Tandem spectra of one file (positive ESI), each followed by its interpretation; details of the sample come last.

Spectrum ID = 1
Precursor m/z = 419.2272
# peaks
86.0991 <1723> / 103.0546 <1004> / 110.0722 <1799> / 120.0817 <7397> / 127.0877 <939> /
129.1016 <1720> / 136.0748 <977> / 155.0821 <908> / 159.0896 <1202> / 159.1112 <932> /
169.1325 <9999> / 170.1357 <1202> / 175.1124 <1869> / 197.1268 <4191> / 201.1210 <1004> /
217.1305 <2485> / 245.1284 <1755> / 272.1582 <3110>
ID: Likely formula C21H30N4O5 ([M+H]+, ion C21H31N4O5+). It comes off at 3.2 min.
Ranked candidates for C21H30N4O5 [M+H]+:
- 0.13 CC(C)C(NC(=O)C1CCCN1C(=O)C(N)Cc1ccccc1)C(=O)NCC(=O)O (in silico)
- 0.03 CC(C)C(NC(=O)CNC(=O)C1CCCN1C(=O)C(N)Cc1ccccc1)C(=O)O (in silico)
- 0.84 not listed
Annotated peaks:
- m/z 245.1284 C14H17N2O2+ (C7H14N2O3 lost)
- m/z 217.1305 C8H17N4O3+
- m/z 175.1124 C12H15O+
- m/z 169.1325 C9H17N2O+
- m/z 155.0821 C7H11N2O2+
- m/z 136.0748 C8H10NO+
- m/z 129.1016 C6H13N2O+
- m/z 120.0817 C8H10N+
- m/z 110.0722 C5H8N3+
- m/z 103.0546 C8H7+

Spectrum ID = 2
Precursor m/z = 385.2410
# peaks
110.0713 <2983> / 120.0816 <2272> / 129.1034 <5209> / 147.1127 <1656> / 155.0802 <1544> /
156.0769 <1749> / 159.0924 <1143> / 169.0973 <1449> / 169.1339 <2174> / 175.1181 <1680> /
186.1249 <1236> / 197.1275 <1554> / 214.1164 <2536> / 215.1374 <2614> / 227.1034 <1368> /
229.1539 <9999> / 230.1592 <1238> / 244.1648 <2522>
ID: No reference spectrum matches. No confident formula. Low-mass fragments fit 169.1339 C9H17N2O+, 147.1127 C6H15N2O2+, 120.0816 C8H10N+. Often a marker: 120.0816 (phenylalanine immonium); isomers are possible. It comes off at 3.2 min.

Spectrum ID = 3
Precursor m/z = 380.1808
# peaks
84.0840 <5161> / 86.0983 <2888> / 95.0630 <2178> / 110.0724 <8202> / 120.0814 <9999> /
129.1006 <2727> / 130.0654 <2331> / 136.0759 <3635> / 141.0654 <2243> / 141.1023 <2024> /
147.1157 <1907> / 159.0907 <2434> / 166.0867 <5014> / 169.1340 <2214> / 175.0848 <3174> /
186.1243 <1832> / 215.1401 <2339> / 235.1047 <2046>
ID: Best ion formula, uncertain: C18H26N3O6+. A better scan would help confirm this. It comes off at 3.2 min.
Ranked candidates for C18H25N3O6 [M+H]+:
- 0.11 Val-Asp-Phe, CC(C)C(N)C(=O)NC(CC(=O)O)C(=O)NC(Cc1ccccc1)C(=O)O
- 0.06 Asp-Val-Phe, CC(C)C(NC(=O)C(N)CC(=O)O)C(=O)NC(Cc1ccccc1)C(=O)O
- 0.83 not listed
Annotated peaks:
- m/z 215.1401 C10H19N2O3+ (C8H7NO3 lost)
- m/z 186.1243 C8H16N3O2+ (C10H10O4 lost)
- m/z 169.1340 C9H17N2O+
- m/z 166.0867 C9H12NO2+
- m/z 159.0907 C10H11N2+
- m/z 141.1023 C7H13N2O+
- m/z 141.0654 C6H9N2O2+
- m/z 136.0759 C8H10NO+
- m/z 130.0654 C9H8N+
- m/z 120.0814 C8H10N+

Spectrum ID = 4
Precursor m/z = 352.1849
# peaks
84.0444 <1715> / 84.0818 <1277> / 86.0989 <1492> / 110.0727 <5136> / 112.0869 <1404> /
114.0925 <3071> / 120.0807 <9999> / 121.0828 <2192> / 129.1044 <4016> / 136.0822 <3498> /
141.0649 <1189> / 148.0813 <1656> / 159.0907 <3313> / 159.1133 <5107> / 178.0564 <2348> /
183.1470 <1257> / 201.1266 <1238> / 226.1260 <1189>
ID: Likely formula C17H25N3O5 ([M+H]+, ion C17H26N3O5+). A better scan would help confirm this. It comes off at 3.2 min.
Ranked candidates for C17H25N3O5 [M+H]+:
- 0.21 Ser-Val-Phe, CC(C)C(NC(=O)C(N)CO)C(=O)NC(Cc1ccccc1)C(=O)O
- 0.03 CCCC(NC(=O)C(N)CO)C(=O)NC(Cc1ccccc1)C(=O)O (in silico)
- 0.03 Val-Ser-Phe, CC(C)C(N)C(=O)NC(CO)C(=O)NC(Cc1ccccc1)C(=O)O
- 0.73 not listed
Annotated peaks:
- m/z 201.1266 C14H17O+ (C3H9N3O4 lost)
- m/z 159.1133 C7H15N2O2+ (C10H11NO3 lost)
- m/z 159.0907 C10H11N2+ (C7H15NO5 lost)
- m/z 141.0649 C6H9N2O2+
- m/z 120.0807 C8H10N+
- m/z 112.0869 C5H10N3+
- m/z 84.0818 C5H10N+
- m/z 84.0444 C4H6NO+

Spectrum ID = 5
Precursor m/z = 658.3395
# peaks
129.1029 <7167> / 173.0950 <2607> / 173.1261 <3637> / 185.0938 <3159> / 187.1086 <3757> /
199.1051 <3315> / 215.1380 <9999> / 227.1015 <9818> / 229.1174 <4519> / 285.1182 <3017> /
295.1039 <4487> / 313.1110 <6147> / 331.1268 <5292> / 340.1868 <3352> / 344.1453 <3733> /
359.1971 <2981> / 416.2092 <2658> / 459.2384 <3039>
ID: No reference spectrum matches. No confident formula. Low-mass fragments fit 129.1029 C6H13N2O+. It comes off at 3.2 min.

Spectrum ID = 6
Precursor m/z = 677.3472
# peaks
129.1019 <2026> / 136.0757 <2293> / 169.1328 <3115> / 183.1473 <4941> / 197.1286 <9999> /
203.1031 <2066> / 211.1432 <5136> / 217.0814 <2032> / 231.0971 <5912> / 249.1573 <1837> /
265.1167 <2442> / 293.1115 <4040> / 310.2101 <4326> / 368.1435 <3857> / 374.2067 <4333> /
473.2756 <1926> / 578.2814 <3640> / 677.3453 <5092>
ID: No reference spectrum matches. Formula candidates: C31H53N2O14+ (score 0.10, explains 94%). It comes off at 3.2 min.

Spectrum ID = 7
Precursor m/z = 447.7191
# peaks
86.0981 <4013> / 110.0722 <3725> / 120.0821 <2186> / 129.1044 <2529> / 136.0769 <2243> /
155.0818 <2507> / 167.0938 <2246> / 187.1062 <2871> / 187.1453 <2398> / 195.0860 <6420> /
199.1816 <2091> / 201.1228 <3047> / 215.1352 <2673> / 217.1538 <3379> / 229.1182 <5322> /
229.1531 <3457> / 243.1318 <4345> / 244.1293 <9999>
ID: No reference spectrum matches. No confident formula. It comes off at 3.2 min.

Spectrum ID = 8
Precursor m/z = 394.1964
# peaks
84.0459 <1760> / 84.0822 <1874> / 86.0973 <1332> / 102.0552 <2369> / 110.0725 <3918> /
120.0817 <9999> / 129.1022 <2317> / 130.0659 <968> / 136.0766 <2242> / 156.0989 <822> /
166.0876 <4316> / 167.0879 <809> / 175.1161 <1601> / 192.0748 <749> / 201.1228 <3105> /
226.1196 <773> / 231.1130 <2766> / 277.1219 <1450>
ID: Likely Glu-Val-Phe, CC(C)C(NC(=O)C(N)CCC(=O)O)C(=O)NC(Cc1ccccc1)C(=O)O or a close isomer (C19H27N3O6, [M+H]+). It comes off at 3.2 min.
Ranked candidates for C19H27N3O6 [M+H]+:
- 0.20 Glu-Phe-Val, CC(C)C(NC(=O)C(Cc1ccccc1)NC(=O)C(N)CCC(=O)O)C(=O)O
- 0.17 Glu-Val-Phe, CC(C)C(NC(=O)C(N)CCC(=O)O)C(=O)NC(Cc1ccccc1)C(=O)O
- 0.04 Val-Glu-Phe, CC(C)C(N)C(=O)NC(CCC(=O)O)C(=O)NC(Cc1ccccc1)C(=O)O
- 0.03 Phe-Glu-Val, CC(C)C(NC(=O)C(CCC(=O)O)NC(=O)C(N)Cc1ccccc1)C(=O)O
- 0.56 not listed
Annotated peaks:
- m/z 277.1219 C17H15N3O+•
- m/z 231.1130 C13H15N2O2+ (C6H13NO4 lost)
- m/z 226.1196 C10H16N3O3+ (C9H12O3 lost)
- m/z 201.1228 C9H17N2O3+ (C10H11NO3 lost)
- m/z 136.0766 C8H10NO+
- m/z 130.0659 C9H8N+
- m/z 129.1022 C6H13N2O+
- m/z 120.0817 C8H10N+
- m/z 102.0552 C4H8NO2+
- m/z 86.0973 C5H12N+

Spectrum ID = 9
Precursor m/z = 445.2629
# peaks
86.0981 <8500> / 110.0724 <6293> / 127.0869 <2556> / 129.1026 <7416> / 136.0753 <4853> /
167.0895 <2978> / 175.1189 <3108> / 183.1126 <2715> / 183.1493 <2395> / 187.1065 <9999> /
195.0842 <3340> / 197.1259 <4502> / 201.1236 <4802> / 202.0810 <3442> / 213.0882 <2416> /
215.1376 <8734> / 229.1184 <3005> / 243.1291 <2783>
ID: Likely formula C20H36N4O7 ([M+H]+, ion C20H37N4O7+). A better scan would help confirm this. It comes off at 3.2 min.
Annotated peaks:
- m/z 243.1291 C6H19N4O6+
- m/z 229.1184 C10H17N2O4+
- m/z 213.0882 C9H13N2O4+
- m/z 202.0810 C7H12N3O4+
- m/z 201.1236 C9H17N2O3+
- m/z 187.1065 C8H15N2O3+
- m/z 183.1493 C10H19N2O+
- m/z 183.1126 C9H15N2O2+
- m/z 175.1189 C6H15N4O2+
- m/z 136.0753 C8H10NO+
- m/z 129.1026 C6H13N2O+
- m/z 127.0869 C6H11N2O+

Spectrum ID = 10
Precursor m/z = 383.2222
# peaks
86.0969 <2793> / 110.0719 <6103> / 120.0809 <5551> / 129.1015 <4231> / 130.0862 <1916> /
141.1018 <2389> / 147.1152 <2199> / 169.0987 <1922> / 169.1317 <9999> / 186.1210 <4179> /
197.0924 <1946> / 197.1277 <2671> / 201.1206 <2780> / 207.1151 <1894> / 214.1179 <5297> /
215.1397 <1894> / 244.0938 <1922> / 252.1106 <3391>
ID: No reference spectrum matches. No confident formula. Low-mass fragments fit 120.0809 C8H10N+, 86.0969 C5H12N+. Often a marker: 120.0809 (phenylalanine immonium), 86.0969 (leucine or isoleucine immonium); isomers are possible. It comes off at 3.2 min.

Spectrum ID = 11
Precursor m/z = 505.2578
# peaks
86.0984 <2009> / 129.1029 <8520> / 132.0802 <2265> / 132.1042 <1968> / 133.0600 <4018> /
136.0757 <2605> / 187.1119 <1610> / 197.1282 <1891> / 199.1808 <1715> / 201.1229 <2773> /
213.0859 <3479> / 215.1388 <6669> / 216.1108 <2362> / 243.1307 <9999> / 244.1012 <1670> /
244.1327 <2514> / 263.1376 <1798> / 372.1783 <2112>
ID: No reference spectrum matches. No confident formula. Low-mass fragments fit 132.0802 C9H10N+, 129.1029 C6H13N2O+. It comes off at 3.3 min.

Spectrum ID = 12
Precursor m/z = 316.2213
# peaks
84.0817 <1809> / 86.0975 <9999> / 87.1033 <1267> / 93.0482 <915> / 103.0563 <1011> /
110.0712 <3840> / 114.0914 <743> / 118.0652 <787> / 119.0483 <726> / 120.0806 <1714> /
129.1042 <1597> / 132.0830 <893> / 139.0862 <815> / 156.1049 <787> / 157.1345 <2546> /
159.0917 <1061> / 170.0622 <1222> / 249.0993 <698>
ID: Best ion formula, uncertain: C15H30N3O4+. A better scan would help confirm this. It comes off at 3.3 min.
Annotated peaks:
- m/z 159.0917 C10H11N2+ (C5H19NO4 lost)
- m/z 157.1345 C8H17N2O+ (C7H13NO3 lost)
- m/z 139.0862 C7H11N2O+ (C8H19NO3 lost)
- m/z 120.0806 C8H10N+ (C7H20N2O4 lost)
- m/z 119.0483 C8H7O+ (C7H23N3O3 lost)
- m/z 118.0652 C8H8N+ (C7H22N2O4 lost)
- m/z 114.0914 C6H12NO+
- m/z 110.0712 C5H8N3+
- m/z 86.0975 C5H12N+
- m/z 84.0817 C5H10N+

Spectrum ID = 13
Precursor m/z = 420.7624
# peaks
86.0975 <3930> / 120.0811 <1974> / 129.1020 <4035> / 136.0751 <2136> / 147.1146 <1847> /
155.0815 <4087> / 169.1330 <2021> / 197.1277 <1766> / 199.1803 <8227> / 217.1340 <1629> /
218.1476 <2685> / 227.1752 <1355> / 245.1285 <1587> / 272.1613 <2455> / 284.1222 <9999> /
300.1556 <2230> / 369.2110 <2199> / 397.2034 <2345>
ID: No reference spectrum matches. No confident formula. Low-mass fragments fit 120.0811 C8H10N+. Often a marker: 120.0811 (phenylalanine immonium); isomers are possible. It comes off at 3.3 min.

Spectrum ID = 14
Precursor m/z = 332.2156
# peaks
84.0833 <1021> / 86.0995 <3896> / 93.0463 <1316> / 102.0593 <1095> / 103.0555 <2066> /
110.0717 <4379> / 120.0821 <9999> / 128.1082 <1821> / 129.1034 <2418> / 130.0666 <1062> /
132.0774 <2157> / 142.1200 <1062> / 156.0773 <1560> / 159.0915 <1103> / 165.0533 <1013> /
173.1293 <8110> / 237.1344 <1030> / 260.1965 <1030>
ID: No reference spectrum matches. No confident formula. Low-mass fragments fit 159.0915 C10H11N2+. It comes off at 3.3 min.

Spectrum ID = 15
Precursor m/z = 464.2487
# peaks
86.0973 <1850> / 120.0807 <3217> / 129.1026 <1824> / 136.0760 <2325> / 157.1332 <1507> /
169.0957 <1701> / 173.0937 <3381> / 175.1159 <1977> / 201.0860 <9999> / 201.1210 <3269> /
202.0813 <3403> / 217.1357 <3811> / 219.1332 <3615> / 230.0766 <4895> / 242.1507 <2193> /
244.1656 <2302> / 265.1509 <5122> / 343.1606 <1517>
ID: Best ion formula, uncertain: C22H34N5O6+. The call may need more than this one scan. It comes off at 3.3 min.
Annotated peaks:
- m/z 343.1606 C14H23N4O6+ (C8H11N lost)
- m/z 265.1509 C9H21N4O5+ (C13H13NO lost)
- m/z 244.1656 C11H22N3O3+
- m/z 242.1507 C11H20N3O3+
- m/z 230.0766 C8H12N3O5+
- m/z 219.1332 C9H19N2O4+
- m/z 202.0813 C7H12N3O4+
- m/z 201.0860 C8H13N2O4+
- m/z 173.0937 C10H11N3+•
- m/z 169.0957 C6H11N5O+•
- m/z 157.1332 C8H17N2O+
- m/z 136.0760 C8H10NO+
- m/z 129.1026 C6H13N2O+
- m/z 120.0807 C8H10N+
- m/z 86.0973 C5H12N+

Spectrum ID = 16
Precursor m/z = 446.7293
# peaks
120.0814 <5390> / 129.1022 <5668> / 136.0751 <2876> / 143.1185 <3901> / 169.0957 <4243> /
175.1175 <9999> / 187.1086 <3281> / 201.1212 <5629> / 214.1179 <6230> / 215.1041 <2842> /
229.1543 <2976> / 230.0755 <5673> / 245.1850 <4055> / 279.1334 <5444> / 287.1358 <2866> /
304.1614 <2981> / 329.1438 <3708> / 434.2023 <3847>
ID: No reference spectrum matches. No confident formula. Low-mass fragments fit 143.1185 C7H15N2O+, 120.0814 C8H10N+. Often a marker: 120.0814 (phenylalanine immonium); isomers are possible. It comes off at 3.3 min.

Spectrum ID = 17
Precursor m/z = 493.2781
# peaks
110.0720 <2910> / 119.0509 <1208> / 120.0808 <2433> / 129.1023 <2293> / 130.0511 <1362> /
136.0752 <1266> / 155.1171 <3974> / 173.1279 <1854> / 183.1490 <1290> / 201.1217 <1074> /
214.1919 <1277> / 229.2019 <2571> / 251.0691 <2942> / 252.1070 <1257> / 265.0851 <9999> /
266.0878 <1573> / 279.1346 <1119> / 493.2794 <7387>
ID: [M+H]+ of C28H36N4O4; a weak lead is O=C1C2c3cc(ccc3OC2c2ccc(O)cc2)C2CC(O)=NCCCN1CCCCNCCCN2 or something close to it. A better scan would help confirm this. It comes off at 3.3 min.
Ranked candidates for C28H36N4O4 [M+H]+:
- 0.28 O=C1C2c3cc(ccc3OC2c2ccc(O)cc2)C2CC(O)=NCCCN1CCCCNCCCN2
- 0.10 O=C1CC2NCCCNCCCCN(CCCN1)C(=O)C=Cc1ccc(O)c(c1)Oc1ccc2cc1
- 0.09 O=C1CC2NCCCNCCCCN(CCCN1)C(=O)C1c3c(cccc32)OC1c1ccc(O)cc1
- 0.05 O=C1CC2NCCCCNCCCN(CCCN1)C(=O)C1c3cc2ccc3OC1c1ccc(O)cc1
- 0.48 not listed
Annotated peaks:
- m/z 493.2794 C28H37N4O4+ precursor
- m/z 279.1346 C14H19N2O4+
- m/z 265.0851 C17H13O3+
- m/z 229.2019 C11H25N4O+
- m/z 214.1919 C11H24N3O+
- m/z 183.1490 C10H19N2O+
- m/z 173.1279 C8H17N2O2+
- m/z 155.1171 C8H15N2O+
- m/z 136.0752 C8H10NO+
- m/z 129.1023 C6H13N2O+
- m/z 120.0808 C8H10N+
- m/z 110.0720 C5H8N3+

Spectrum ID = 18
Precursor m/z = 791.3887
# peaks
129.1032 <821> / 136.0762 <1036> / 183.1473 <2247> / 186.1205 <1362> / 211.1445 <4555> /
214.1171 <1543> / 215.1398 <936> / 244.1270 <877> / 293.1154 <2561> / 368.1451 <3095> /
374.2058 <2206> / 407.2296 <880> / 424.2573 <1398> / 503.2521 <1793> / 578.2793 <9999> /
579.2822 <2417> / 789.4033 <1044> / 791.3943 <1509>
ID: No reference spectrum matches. No confident formula. Low-mass fragments fit 136.0762 C8H10NO+, 129.1032 C6H13N2O+. It comes off at 3.3 min.

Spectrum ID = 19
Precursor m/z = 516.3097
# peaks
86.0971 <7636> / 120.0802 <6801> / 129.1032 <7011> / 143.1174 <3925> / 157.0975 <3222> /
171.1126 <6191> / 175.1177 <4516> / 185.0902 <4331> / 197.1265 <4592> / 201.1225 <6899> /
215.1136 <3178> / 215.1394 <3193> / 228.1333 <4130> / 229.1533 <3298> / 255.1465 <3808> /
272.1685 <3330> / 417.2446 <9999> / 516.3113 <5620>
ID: Likely formula C22H41N7O7 ([M+H]+, ion C22H42N7O7+). A better scan would help confirm this. It comes off at 3.3 min.
Annotated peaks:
- m/z 516.3113 C22H42N7O7+ precursor
- m/z 417.2446 C17H33N6O6+ (C5H9NO lost)
- m/z 228.1333 C10H18N3O3+
- m/z 215.1394 C10H19N2O3+
- m/z 215.1136 C8H15N4O3+
- m/z 201.1225 C9H17N2O3+
- m/z 197.1265 C8H15N5O+•
- m/z 185.0902 C6H11N5O2+•
- m/z 171.1126 C8H15N2O2+
- m/z 157.0975 C7H13N2O2+
- m/z 143.1174 C7H15N2O+
- m/z 129.1032 C6H13N2O+
- m/z 120.0802 C8H10N+
- m/z 86.0971 C5H12N+

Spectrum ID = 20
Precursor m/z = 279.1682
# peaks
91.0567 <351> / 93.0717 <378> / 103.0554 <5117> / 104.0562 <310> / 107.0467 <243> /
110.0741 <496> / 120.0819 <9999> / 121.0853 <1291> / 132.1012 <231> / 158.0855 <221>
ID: Best ion formula, uncertain: C15H23N2O3+. A better scan would help confirm this. It comes off at 3.3 min.

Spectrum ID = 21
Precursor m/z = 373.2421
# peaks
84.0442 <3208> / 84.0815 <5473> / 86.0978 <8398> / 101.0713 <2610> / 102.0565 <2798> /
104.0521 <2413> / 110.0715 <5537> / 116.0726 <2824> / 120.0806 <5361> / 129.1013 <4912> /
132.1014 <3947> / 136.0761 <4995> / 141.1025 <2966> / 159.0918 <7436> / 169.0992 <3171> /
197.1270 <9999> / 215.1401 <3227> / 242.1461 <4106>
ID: Composition C17H33N4O5+; not identified further. A better scan would help confirm this. It comes off at 3.3 min.

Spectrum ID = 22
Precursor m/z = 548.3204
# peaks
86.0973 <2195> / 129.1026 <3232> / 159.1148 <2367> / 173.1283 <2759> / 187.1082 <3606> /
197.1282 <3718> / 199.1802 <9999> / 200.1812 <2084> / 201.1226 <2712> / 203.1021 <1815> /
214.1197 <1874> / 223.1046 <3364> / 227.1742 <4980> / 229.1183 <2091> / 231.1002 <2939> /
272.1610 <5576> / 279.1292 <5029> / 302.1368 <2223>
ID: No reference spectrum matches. No confident formula. Low-mass fragments fit 129.1026 C6H13N2O+, 86.0973 C5H12N+. Often a marker: 86.0973 (leucine or isoleucine immonium); isomers are possible. It comes off at 3.3 min.

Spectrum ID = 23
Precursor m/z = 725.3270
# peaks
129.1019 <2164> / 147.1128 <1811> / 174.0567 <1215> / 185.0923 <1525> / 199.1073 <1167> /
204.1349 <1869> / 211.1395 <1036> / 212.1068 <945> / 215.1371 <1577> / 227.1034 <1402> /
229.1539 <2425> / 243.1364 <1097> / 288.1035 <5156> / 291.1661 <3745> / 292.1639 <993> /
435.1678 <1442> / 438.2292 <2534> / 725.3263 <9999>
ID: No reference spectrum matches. No confident formula. Low-mass fragments fit 147.1128 C6H15N2O2+. It comes off at 3.3 min.

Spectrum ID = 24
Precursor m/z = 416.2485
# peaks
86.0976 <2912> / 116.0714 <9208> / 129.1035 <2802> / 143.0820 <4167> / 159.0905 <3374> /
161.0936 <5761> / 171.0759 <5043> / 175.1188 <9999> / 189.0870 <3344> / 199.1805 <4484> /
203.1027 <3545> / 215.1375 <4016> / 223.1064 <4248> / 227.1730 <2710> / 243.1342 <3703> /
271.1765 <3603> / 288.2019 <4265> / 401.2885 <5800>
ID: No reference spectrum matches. No confident formula. Low-mass fragments fit 171.0759 C7H11N2O3+, 116.0714 C5H10NO2+. It comes off at 3.4 min.

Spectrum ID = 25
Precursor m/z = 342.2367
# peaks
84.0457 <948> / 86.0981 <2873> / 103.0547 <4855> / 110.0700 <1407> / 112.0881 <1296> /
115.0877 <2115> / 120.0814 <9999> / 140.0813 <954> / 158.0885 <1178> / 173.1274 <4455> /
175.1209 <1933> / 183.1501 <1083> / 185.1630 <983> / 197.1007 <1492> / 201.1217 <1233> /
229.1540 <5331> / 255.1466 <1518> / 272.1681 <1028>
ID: Likely formula C17H31N3O4 ([M+H]+, ion C17H32N3O4+). A better scan would help confirm this. It comes off at 3.4 min.
Ranked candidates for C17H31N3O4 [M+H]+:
- 0.17 diprotin A, CCC(C)C(N)C(=O)N1CCCC1C(=O)NC(C(=O)O)C(C)CC
- 0.04 Ile-Leu-Pro, CCC(C)C(N)C(=O)NC(CC(C)C)C(=O)N1CCCC1C(=O)O
- 0.04 Leu-Pro-Ile, CCC(C)C(NC(=O)C1CCCN1C(=O)C(N)CC(C)C)C(=O)O
- 0.04 Leu-Leu-Pro, CC(C)CC(N)C(=O)NC(CC(C)C)C(=O)N1CCCC1C(=O)O
- 0.04 Ile-Pro-Leu, CCC(C)C(N)C(=O)N1CCCC1C(=O)NC(CC(C)C)C(=O)O
- 0.67 not listed
Annotated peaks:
- m/z 255.1466 C13H21NO4+•
- m/z 229.1540 C11H21N2O3+ (C6H11NO lost)
- m/z 183.1501 C10H19N2O+ (C7H13NO3 lost)
- m/z 173.1274 C8H17N2O2+ (C9H15NO2 lost)
- m/z 140.0813 C6H10N3O+
- m/z 120.0814 C8H10N+
- m/z 103.0547 C8H7+

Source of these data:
Organism or sample type: Mus musculus
Mass spectrometer: maXis 4G
Material: jejunum
Treatment: glycocholic acid gavage
Extract: methanol-water (7:3)
Title: Bile acids gavage experiment
